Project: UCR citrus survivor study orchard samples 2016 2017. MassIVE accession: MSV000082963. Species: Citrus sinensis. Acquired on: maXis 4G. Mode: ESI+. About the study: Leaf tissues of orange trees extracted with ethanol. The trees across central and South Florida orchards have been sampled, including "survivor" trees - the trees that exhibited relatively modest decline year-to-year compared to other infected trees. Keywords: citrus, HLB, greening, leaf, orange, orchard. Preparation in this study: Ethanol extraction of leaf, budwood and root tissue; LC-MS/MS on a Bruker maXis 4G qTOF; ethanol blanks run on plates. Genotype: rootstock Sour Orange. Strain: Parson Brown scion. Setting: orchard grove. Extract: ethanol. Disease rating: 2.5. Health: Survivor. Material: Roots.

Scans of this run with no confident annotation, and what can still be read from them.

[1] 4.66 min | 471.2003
picco 471.199: 999 C26H31O8+ (precursor) | picco 453.190: 77 C26H29O7+ (H2O lost) | picco 427.205: 137 C25H31O6+ (CO2 lost) | picco 425.194: 326 C25H29O6+ (CH2O2 lost) | picco 413.203: 79 | picco 411.174: 70 C24H27O6+ (C2H4O2 lost) | picco 369.201: 76 C23H29O4+ | picco 367.192: 73 | picco 161.058: 392 C10H9O2+ | picco 147.117: 81
Identity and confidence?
Ion formula C26H31O8+; adduct and structure open. Confidence 0.98.

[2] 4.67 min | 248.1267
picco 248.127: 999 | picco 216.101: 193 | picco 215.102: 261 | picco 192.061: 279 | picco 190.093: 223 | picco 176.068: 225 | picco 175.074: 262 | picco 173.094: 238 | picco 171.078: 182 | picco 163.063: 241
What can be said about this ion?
Best ion formula, uncertain: C14H18NO3+. A better scan would help confirm this.

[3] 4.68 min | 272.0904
picco 272.089: 999 C15H14NO4+ (precursor) | picco 258.068: 122 | picco 257.067: 949 | picco 242.046: 274 | picco 239.056: 47 | picco 226.126: 51 | picco 214.047: 142 C12H8NO3+ (C3H6O lost) | picco 190.050: 55 | picco 161.051: 35 | picco 134.861: 30
Annotation?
Likely formula C15H13NO4 ([M+H]+, ion C15H14NO4+). A better scan would help confirm this. Confidence 0.78.

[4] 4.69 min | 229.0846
picco 229.085: 999 C14H13O3+ (precursor) | picco 201.052: 47 C12H9O3+ (C2H4 lost) | picco 189.053: 52 C11H9O3+ (C3H4 lost) | picco 187.074: 52 C12H11O2+ (C2H2O lost) | picco 187.036: 131 | picco 176.041: 29 | picco 175.037: 370 C10H7O3+ (C4H6 lost) | picco 159.043: 109 C10H7O2+ (C4H6O lost) | picco 147.044: 87 | picco 131.046: 48
Identity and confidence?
Likely formula C14H12O3 ([M+H]+, ion C14H13O3+). Class: Coumarins and derivatives. A better scan would help confirm this. Confidence 0.80.
Ranked candidates for C14H12O3 [M+H]+: Seselin, CC1(C)C=Cc2c(ccc3ccc(=O)oc23)O1, p=8%; angenomalin, C=C(C)C1Cc2c(ccc3ccc(=O)oc23)O1, p=7%; something else, p=85%

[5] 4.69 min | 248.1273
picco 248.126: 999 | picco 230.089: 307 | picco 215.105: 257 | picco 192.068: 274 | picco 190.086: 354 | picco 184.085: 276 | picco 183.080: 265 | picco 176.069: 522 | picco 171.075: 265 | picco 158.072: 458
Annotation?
Best ion formula, uncertain: C14H18NO3+.

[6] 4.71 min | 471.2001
picco 471.199: 999 C26H31O8+ (precursor) | picco 427.220: 78 | picco 426.195: 132 | picco 425.192: 330 C25H29O6+ (CH2O2 lost) | picco 367.188: 92 C23H27O4+ | picco 229.088: 82 C7H17O8+ | picco 213.091: 95 C14H13O2+ | picco 183.081: 56 | picco 162.065: 56 | picco 161.058: 416 C10H9O2+
What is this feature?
Likely Limonin, CC1(C)OC2CC(=O)OCC23C1CC(=O)C1(C)C3CCC2(C)C(c3ccoc3)OC(=O)C3OC321 or a close isomer (C26H30O8, [M+H]+). Confidence 0.90.
Ranked candidates for C26H30O8 [M+H]+: Limonin, CC1(C)OC2CC(=O)OCC23C1CC(=O)C1(C)C3CCC2(C)C(c3ccoc3)OC(=O)C3OC321, p=34%; CC1(O)CC2CC(=O)OCC23C1CC(=O)C1(C)C3CCC2(C)C(c3ccoc3)OC(=O)C3OC321, p=11%; CC1(C)OC2CC(=O)OCC23C1CC(=O)C1(C)C3CCC2(C)C(c3ccco3)OC(=O)C3OC321, p=7%; CC1(C)OC2CCC(=O)OC23C1CC(=O)C1(C)C3CCC2(C)C(c3ccoc3)OC(=O)C3OC321, p=3%; something else, p=45%

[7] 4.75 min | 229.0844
picco 229.085: 747 C14H13O3+ (precursor) | picco 201.057: 40 | picco 189.054: 66 C11H9O3+ (C3H4 lost) | picco 187.038: 109 C11H7O3+ (C3H6 lost) | picco 176.042: 72 | picco 175.037: 999 C10H7O3+ (C4H6 lost) | picco 173.058: 50 C11H9O2+ (C3H4O lost) | picco 159.042: 73 C10H7O2+ (C4H6O lost) | picco 147.043: 129 C9H7O2+ (C5H6O lost) | picco 131.047: 35
Annotation?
Likely formula C14H12O3 ([M+H]+, ion C14H13O3+). Class: Coumarins and derivatives. Confidence 0.84.
Ranked candidates for C14H12O3 [M+H]+: Seselin, CC1(C)C=Cc2c(ccc3ccc(=O)oc23)O1, p=9%; angenomalin, C=C(C)C1Cc2c(ccc3ccc(=O)oc23)O1, p=7%; something else, p=84%

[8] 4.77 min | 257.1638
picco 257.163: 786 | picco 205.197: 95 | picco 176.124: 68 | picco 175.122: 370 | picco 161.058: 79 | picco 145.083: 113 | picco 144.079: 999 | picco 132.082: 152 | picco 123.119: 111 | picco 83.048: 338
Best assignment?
Fragments with one fitting formula: 144.079 C10H10N+. Ranked ion formulas (unconfirmed): C16H21N2O+ 0.34. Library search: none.

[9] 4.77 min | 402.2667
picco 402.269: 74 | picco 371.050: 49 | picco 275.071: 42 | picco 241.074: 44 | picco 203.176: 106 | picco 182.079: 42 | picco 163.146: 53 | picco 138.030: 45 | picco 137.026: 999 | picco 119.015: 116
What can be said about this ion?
Ranked ion formulas (unconfirmed): C21H40NO4S+ 0.54. If right, neutral C21H39NO4S, [M+H]+. Assuming C21H40NO4S+: fragments: 203.176 C15H23+, 182.079 C9H12NO3+, 163.146 C12H19+, 137.026 C4H9O3S+, 119.015 C4H7O2S+. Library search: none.

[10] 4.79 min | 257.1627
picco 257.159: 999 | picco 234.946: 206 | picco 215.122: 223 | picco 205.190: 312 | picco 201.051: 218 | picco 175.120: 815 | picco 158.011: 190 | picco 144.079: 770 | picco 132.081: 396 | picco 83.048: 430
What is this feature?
Ranked ion formulas (unconfirmed): C16H21N2O+ 0.17. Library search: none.

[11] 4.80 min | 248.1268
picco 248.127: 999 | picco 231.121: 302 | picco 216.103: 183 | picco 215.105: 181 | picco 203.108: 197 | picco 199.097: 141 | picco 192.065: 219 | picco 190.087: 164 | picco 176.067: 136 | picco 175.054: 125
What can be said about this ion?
Ion formula C14H18NO3+; adduct and structure open. A better scan would help confirm this.

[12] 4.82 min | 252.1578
picco 252.159: 370 C14H22NO3+ (precursor) | picco 234.145: 129 C14H20NO2+ (H2O lost) | picco 233.152: 59 | picco 193.117: 68 | picco 178.075: 65 | picco 167.088: 139 | picco 166.085: 999 C9H12NO2+ (C5H10O lost) | picco 134.056: 62 | picco 107.047: 291 C7H7O+ | picco 87.080: 86 C5H11O+
Annotation?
Best ion formula, uncertain: C14H22NO3+. A better scan would help confirm this. Confidence 0.88.

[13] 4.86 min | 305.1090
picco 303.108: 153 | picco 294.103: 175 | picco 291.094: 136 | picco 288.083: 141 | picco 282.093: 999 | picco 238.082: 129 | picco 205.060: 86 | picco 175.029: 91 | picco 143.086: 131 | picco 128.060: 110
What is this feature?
No formula scored well. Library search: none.

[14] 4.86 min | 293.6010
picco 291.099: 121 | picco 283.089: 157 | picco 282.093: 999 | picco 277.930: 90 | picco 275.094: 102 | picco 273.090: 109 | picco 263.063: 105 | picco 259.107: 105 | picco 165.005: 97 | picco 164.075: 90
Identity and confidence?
No formula scored well. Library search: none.

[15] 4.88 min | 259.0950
picco 259.093: 999 C15H15O4+ (precursor) | picco 252.960: 97 | picco 234.939: 83 | picco 232.101: 106 | picco 231.099: 334 C14H15O3+ (CO lost) | picco 229.047: 236 C13H9O4+ (C2H6 lost) | picco 217.050: 169 | picco 199.075: 131 | picco 189.052: 708 C11H9O3+ (C4H6O lost) | picco 131.046: 173
What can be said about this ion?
Likely formula C15H14O4 ([M+H]+, ion C15H15O4+). Confidence 0.82.
